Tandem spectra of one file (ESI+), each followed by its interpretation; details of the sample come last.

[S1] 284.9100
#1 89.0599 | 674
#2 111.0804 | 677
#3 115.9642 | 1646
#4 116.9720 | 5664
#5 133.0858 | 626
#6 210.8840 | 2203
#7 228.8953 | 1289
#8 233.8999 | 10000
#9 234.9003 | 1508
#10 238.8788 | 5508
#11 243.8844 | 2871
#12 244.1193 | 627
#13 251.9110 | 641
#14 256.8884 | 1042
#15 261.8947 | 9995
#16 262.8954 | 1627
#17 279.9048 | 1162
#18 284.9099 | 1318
Likely inorganic or metal-containing ion. Confidence 0.80. tR 348 s.

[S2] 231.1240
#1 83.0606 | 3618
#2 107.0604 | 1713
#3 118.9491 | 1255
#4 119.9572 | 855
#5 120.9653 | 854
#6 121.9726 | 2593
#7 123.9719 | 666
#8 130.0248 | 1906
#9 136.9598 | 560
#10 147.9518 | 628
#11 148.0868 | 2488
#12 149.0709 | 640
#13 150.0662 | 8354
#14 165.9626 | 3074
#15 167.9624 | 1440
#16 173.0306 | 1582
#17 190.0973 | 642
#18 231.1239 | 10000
C12H15N4O+; most likely C12H14N4O as [M+H]+. No structure assigned. This scan alone may not settle the call. Confidence 0.88. tR 349 s.
Peak formulas, by exact mass: m/z 83.0606 C4H7N2+; m/z 107.0604 C6H7N2+; m/z 148.0868 C8H10N3+ loss of C4H5NO; m/z 149.0709 C8H9N2O+ loss of C4H6N2; m/z 150.0662 C7H8N3O+ loss of C5H7N; m/z 190.0973 C10H12N3O+ loss of C2H3N; m/z 231.1239 C12H15N4O+ (precursor)

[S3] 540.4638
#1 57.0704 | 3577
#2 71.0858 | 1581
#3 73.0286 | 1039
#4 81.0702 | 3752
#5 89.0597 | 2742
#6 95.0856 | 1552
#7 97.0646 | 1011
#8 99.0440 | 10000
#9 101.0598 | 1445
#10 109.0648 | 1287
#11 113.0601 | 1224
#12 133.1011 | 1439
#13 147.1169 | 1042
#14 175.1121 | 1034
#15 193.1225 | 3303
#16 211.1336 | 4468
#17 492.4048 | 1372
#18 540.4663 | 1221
Ion formula probably C32H62NO5+. Another ion of the same compound would help confirm this. Confidence 0.57. tR 354 s.
Peak formulas, by exact mass: m/z 57.0704 C4H9+; m/z 71.0858 C5H11+; m/z 73.0286 C3H5O2+; m/z 81.0702 C6H9+; m/z 95.0856 C7H11+; m/z 97.0646 C6H9O+; m/z 99.0440 C5H7O2+; m/z 101.0598 C5H9O2+; m/z 109.0648 C7H9O+; m/z 113.0601 C6H9O2+; m/z 133.1011 C10H13+; m/z 147.1169 C11H15+; m/z 175.1121 C12H15O+; m/z 193.1225 C12H17O2+; m/z 211.1336 C12H19O3+; m/z 492.4048 C30H54NO4+ loss of C2H8O; m/z 540.4663 C32H62NO5+ (precursor)

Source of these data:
Sample origin: Homo sapiens
Acquired on: Q Exactive
Sample: extract: ethanol-water (9:1); method: C18 reverse phase, positive ESI, Q Exactive; time: day 7; material: arm skin swab
